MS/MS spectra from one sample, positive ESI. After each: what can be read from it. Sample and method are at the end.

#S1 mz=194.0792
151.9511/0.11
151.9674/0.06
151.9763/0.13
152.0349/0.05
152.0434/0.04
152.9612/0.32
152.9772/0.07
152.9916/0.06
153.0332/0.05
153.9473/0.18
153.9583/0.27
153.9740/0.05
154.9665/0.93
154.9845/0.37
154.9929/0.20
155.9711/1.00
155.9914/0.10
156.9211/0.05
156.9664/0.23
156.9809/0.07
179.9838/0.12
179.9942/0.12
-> Likely inorganic or metal-containing ion. A better scan would help confirm this. Retention 3.0 min.

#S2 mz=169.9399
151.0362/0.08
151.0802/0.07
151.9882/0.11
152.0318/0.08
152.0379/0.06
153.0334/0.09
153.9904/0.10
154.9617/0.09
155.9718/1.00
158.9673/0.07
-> Likely inorganic or metal-containing ion. Retention 3.0 min.

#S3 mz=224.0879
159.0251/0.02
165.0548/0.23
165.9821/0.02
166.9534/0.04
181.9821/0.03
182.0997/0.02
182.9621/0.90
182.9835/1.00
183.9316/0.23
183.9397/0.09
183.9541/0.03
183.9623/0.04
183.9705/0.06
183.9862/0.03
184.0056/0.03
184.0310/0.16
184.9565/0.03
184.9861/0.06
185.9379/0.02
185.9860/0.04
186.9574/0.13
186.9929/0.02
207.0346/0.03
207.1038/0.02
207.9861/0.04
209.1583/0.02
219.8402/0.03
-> Likely inorganic or metal-containing ion. Retention 3.1 min.

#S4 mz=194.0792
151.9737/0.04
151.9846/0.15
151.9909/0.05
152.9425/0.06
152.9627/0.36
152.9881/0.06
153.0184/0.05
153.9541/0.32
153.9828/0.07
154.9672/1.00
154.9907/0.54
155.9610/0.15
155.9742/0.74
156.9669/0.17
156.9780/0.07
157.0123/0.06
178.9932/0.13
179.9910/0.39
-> Likely inorganic or metal-containing ion. A better scan would help confirm this. Retention 3.1 min.

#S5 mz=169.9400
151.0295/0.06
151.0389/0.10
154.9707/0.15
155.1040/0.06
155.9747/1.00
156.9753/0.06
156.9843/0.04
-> Likely inorganic or metal-containing ion. Retention 3.1 min.

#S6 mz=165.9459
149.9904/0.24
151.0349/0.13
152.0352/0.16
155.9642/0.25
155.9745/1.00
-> Likely inorganic or metal-containing ion. A better scan would help confirm this. Retention 3.1 min.

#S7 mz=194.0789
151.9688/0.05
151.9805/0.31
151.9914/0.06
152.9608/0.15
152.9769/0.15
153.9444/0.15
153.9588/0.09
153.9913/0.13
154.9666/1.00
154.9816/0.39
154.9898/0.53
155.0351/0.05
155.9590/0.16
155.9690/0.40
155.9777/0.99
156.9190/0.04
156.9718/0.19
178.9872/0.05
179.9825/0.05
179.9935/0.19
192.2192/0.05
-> Likely inorganic or metal-containing ion. Retention 3.1 min.

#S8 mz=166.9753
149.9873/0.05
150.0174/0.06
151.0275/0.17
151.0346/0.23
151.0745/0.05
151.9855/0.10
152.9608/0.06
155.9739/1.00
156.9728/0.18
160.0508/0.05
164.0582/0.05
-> Likely inorganic or metal-containing ion. A better scan would help confirm this. Retention 3.1 min.

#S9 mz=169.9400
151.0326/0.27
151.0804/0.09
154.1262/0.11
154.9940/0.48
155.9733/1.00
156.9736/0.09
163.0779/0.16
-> Likely inorganic or metal-containing ion. Retention 3.1 min.

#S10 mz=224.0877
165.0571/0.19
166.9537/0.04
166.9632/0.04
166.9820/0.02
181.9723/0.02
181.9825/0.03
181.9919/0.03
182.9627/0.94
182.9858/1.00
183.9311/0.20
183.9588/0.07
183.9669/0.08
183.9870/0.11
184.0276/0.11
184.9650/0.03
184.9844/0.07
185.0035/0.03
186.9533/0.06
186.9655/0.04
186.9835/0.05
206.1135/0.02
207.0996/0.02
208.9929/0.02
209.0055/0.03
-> Likely inorganic or metal-containing ion. Retention 3.1 min.

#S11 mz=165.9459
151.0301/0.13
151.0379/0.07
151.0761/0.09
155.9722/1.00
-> Likely inorganic or metal-containing ion. A better scan would help confirm this. Retention 3.1 min.

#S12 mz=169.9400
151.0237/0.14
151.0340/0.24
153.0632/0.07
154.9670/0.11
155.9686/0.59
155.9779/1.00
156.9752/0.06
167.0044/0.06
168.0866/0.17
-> Likely inorganic or metal-containing ion. A better scan would help confirm this. Retention 3.1 min.

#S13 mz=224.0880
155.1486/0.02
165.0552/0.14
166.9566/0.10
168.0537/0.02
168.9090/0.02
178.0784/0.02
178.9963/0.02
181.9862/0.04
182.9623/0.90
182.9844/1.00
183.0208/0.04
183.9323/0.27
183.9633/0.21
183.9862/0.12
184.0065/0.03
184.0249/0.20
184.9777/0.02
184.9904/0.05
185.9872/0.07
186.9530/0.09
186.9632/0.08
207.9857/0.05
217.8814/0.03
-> Likely inorganic or metal-containing ion. Retention 3.2 min.

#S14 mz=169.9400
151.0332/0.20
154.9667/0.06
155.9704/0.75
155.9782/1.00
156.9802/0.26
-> Likely inorganic or metal-containing ion. Retention 3.2 min.

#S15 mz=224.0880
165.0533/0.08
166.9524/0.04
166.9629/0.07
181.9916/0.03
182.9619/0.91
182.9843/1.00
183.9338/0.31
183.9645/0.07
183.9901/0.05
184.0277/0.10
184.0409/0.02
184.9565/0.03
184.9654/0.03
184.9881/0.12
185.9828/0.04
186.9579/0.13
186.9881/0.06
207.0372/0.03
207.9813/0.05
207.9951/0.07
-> Likely inorganic or metal-containing ion. Retention 3.2 min.

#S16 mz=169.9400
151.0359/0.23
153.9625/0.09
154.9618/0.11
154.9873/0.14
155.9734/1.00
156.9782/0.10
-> Likely inorganic or metal-containing ion. Retention 3.2 min.

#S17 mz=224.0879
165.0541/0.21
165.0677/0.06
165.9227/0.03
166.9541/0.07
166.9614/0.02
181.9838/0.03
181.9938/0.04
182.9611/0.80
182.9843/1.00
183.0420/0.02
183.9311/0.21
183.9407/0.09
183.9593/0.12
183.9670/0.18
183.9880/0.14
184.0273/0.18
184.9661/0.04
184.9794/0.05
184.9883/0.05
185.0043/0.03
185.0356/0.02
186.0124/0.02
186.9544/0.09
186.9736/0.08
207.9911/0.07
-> Likely inorganic or metal-containing ion. Retention 3.2 min.

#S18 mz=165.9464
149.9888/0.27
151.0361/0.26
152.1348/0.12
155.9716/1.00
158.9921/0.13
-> Likely inorganic or metal-containing ion. A better scan would help confirm this. Retention 3.2 min.

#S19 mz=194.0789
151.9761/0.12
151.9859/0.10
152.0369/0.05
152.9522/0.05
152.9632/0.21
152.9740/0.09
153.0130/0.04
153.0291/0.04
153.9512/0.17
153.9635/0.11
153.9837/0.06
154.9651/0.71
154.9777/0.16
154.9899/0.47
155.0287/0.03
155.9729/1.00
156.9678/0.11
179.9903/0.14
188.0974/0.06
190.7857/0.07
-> Likely inorganic or metal-containing ion. A better scan would help confirm this. Retention 3.2 min.

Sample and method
Organism or sample type: Zostera marina
Study design: Eelgrass (Zostera marina) leaf surface and whole tissue metabolites were compared across extraction methods by LC-MS/MS to understand chemical defence against epiphytic yeasts. Surface extracts were obtained by C18 adsorption or isopropanol dipping, and whole leaf extracts by methanol extraction before and after surface removal.
Extract: whole leaf, methanol ASE
Method: UPLC-QTOF DDA MS/MS, 1 uL injection
Material: leaf
Dataset: Zostera 171106 CDWpeak 150-1200mz
